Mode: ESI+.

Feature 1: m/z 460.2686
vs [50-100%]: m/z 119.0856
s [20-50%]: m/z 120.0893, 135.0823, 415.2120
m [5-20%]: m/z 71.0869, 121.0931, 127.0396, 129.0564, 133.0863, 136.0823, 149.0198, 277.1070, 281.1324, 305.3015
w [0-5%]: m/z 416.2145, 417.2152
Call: Neutral losses: C2H7N to 415.2120. Ion formula probably C26H38NO6+. This scan alone may not settle the call. Observed at 1193 s.

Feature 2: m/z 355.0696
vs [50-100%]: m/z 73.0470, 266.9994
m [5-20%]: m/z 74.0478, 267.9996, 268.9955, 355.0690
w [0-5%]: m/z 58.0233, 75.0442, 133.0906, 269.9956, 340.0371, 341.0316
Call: Likely siloxane background ion. Observed at 1198 s.

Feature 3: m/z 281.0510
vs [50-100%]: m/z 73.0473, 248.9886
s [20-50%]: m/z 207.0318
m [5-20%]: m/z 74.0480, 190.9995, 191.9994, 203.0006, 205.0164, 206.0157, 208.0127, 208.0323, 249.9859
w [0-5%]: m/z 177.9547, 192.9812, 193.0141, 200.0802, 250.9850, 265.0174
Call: Likely siloxane background ion. Observed at 1208 s.

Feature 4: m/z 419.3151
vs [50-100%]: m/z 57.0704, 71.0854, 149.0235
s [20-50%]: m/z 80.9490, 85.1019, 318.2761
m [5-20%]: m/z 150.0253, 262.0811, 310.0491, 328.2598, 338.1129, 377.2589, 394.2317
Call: Fragments with one fitting formula: 85.1019 C6H13+, 71.0854 C5H11+, 57.0704 C4H9+. Ranked ion formulas (unconfirmed): C26H43O4+ 0.70. The first would be C26H42O4 as [M+H]+. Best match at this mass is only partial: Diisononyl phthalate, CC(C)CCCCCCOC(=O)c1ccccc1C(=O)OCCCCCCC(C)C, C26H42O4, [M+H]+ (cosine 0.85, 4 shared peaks). Observed at 1195 s.

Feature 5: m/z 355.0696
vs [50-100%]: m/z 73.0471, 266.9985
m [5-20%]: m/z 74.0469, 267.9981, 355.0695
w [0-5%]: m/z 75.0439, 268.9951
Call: Likely siloxane background ion. Observed at 1209 s.

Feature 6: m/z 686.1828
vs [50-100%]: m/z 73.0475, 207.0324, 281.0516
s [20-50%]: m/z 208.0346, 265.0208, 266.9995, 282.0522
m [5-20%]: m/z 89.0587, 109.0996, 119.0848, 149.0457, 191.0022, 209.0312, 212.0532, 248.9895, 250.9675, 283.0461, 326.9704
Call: Likely siloxane background ion. Observed at 1193 s.

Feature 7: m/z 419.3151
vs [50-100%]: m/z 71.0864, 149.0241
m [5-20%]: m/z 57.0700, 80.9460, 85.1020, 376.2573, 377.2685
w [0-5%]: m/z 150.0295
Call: Neutral losses: C3H6 to 377.2685. Fragments with one fitting formula: 85.1020 C6H13+, 71.0864 C5H11+, 57.0700 C4H9+. Ranked ion formulas (unconfirmed): C26H43O4+ 0.82. The first would be C26H42O4 as [M+H]+. Observed at 1193 s.

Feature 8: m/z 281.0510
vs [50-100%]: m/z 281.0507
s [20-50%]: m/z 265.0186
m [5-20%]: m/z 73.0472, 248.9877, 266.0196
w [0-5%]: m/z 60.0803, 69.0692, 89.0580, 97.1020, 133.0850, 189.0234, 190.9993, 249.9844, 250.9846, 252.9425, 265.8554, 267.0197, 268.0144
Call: Likely siloxane background ion. This scan alone may not settle the call. Observed at 1202 s.

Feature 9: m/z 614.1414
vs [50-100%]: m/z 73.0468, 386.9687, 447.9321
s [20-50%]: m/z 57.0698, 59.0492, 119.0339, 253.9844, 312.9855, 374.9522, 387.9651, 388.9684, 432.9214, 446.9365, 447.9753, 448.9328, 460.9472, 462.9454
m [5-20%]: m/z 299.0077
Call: Fragments with one fitting formula: 59.0492 C3H7O+, 57.0698 C4H9+. Observed at 1195 s.

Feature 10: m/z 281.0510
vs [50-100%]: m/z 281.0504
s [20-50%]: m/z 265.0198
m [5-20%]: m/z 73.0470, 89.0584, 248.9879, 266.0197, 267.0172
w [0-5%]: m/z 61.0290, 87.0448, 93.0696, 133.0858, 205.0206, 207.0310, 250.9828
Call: Likely siloxane background ion. This scan alone may not settle the call. Observed at 1208 s.

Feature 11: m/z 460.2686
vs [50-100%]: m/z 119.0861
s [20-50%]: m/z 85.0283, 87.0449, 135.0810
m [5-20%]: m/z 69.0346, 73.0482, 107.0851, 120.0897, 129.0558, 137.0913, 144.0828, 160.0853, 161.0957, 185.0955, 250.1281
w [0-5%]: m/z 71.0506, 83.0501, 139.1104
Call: Ion formula probably C27H34N5O2+. This scan alone may not settle the call. Observed at 1193 s.

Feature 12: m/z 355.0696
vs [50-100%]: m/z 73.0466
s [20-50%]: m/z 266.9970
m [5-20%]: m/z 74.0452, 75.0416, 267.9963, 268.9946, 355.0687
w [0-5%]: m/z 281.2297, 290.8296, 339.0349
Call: Likely siloxane background ion. Observed at 1197 s.

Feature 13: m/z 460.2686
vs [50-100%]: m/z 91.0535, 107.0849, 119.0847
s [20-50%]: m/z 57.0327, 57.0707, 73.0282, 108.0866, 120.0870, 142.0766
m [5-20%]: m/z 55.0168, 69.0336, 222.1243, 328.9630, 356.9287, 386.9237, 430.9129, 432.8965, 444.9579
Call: Ion formula probably C26H38NO6+. This scan alone may not settle the call. Observed at 1197 s.

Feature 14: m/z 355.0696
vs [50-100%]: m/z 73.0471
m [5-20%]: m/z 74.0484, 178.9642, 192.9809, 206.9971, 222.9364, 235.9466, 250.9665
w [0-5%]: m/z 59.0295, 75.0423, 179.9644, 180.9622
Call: Likely siloxane background ion. Observed at 1211 s.

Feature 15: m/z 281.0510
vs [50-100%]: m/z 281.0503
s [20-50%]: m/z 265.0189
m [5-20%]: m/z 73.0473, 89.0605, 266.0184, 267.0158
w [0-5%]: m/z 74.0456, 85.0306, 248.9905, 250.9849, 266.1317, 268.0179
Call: Likely siloxane background ion. This scan alone may not settle the call. Observed at 1209 s.

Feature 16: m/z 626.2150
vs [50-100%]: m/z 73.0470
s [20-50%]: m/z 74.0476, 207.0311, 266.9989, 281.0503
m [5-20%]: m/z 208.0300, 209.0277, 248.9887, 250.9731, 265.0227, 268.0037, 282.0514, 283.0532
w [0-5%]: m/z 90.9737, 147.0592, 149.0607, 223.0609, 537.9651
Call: Likely siloxane background ion. Observed at 1218 s.

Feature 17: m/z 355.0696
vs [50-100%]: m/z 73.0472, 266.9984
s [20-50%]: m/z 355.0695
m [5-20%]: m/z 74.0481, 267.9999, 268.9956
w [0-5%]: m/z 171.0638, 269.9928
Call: Likely siloxane background ion. Observed at 1213 s.

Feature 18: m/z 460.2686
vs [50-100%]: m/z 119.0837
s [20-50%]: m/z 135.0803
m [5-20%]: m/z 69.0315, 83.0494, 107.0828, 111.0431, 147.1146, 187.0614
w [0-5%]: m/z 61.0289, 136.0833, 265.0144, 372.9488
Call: Ion formula probably C26H38NO6+. This scan alone may not settle the call. Some main peaks are unassigned, so the spectrum may be mixed. Observed at 1197 s.

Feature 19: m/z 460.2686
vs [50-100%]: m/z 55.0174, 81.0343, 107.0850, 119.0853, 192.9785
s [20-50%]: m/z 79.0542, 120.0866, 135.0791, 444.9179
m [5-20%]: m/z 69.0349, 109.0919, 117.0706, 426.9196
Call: Ion formula probably C26H38NO6+. This scan alone may not settle the call. Observed at 1195 s.

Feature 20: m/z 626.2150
vs [50-100%]: m/z 355.0698, 371.1012
s [20-50%]: m/z 223.0630, 281.0512, 356.0711, 372.1013, 373.0992, 429.0882, 445.1198
m [5-20%]: m/z 73.0470, 224.0637, 225.0610, 297.0815, 341.0155, 357.0673, 430.0875, 431.0842, 446.1201
Call: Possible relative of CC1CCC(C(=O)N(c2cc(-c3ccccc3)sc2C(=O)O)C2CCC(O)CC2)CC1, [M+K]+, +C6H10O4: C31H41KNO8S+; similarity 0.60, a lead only. Observed at 1212 s.

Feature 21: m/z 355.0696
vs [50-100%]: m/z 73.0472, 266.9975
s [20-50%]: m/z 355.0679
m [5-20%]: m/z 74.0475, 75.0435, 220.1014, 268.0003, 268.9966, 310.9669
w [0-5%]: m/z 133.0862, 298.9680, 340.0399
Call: Likely siloxane background ion. Observed at 1220 s.

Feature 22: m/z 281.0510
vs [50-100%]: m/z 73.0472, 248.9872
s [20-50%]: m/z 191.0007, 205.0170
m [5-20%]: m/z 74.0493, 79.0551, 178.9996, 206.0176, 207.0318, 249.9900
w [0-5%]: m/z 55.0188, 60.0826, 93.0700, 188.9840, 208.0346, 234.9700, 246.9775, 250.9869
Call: Likely siloxane background ion. Observed at 1210 s.

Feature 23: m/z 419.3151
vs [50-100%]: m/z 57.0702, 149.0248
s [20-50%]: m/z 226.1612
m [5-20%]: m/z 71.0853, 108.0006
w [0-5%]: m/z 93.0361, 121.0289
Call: Composition C26H43O4+; not identified further. This scan alone may not settle the call. Observed at 1193 s.

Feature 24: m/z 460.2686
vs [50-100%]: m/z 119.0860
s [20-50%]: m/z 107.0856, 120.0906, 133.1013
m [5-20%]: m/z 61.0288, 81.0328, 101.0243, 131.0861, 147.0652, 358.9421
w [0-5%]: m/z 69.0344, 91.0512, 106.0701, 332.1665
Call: Ion formula probably C26H38NO6+. This scan alone may not settle the call. Observed at 1193 s.

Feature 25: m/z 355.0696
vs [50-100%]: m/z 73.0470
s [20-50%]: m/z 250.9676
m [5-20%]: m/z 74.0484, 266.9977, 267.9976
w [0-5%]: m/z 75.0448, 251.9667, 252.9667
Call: Likely siloxane background ion. Observed at 1207 s.

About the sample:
MS platform: 6545 Q-TOF LC/MS
Run type: blank
Data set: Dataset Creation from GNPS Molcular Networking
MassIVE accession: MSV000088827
